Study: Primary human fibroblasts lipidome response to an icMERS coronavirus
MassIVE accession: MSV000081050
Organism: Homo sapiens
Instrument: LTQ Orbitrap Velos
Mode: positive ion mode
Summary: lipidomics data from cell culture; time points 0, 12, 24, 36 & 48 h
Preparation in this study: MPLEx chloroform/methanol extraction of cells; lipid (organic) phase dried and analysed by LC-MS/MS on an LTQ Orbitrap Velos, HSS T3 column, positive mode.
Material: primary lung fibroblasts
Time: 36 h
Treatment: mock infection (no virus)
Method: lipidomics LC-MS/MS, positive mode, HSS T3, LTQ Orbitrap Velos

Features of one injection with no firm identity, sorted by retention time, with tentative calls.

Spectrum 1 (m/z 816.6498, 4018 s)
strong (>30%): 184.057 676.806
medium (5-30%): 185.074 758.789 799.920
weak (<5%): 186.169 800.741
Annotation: Tentative composition C46H91NO8P+. This scan alone may not settle the call.

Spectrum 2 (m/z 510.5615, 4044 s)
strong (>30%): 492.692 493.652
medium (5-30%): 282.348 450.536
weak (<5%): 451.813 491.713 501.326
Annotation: Ion formula C34H72NO+; adduct and structure open. This scan alone may not settle the call.

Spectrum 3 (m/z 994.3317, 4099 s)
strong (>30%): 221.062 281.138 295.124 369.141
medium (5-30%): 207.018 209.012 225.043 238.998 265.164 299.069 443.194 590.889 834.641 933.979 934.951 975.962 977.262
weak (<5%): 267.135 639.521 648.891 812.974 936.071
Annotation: Likely siloxane background ion. This scan alone may not settle the call.

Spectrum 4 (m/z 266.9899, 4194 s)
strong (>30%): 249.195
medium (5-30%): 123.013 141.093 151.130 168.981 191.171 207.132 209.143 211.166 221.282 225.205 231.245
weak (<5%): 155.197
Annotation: Likely inorganic or metal-containing ion. This scan alone may not settle the call.

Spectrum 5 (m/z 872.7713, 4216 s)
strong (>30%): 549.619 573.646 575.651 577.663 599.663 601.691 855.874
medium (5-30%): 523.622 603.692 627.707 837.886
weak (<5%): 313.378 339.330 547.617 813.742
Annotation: Tentative composition C55H102NO6+.

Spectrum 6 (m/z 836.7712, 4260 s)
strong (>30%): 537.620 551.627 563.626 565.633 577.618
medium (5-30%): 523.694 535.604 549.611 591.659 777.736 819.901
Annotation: Ion formula C52H102NO6+; adduct and structure open. This scan alone may not settle the call.

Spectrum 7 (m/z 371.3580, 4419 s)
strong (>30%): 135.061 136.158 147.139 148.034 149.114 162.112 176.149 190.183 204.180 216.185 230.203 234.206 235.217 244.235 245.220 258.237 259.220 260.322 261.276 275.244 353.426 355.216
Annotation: No formula scored well. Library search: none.

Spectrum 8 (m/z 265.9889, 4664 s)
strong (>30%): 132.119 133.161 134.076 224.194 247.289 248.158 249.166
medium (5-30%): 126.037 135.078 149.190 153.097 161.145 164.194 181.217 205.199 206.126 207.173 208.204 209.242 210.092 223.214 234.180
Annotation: Likely inorganic or metal-containing ion. This scan alone may not settle the call.

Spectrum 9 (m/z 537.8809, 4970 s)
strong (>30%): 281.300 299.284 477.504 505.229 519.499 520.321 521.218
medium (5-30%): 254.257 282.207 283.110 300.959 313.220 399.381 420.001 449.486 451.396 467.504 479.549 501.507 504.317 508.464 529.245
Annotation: Likely inorganic or metal-containing ion. This scan alone may not settle the call.

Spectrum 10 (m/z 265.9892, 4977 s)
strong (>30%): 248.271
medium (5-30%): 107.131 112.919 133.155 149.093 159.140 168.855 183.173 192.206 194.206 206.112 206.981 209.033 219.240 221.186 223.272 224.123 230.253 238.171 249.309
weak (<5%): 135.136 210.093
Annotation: Likely inorganic or metal-containing ion. This scan alone may not settle the call.

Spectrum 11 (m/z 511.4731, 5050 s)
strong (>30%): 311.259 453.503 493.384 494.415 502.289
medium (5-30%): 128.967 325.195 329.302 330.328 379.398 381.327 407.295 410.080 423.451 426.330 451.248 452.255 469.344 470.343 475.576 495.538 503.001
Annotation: Tentative composition C32H63O4+. Some main peaks are unassigned, so the spectrum may be mixed.

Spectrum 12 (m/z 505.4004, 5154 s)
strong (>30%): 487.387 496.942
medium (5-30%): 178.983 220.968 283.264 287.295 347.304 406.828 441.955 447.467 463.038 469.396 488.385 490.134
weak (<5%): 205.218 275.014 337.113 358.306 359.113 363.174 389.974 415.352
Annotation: Tentative composition C30H53N2O4+.
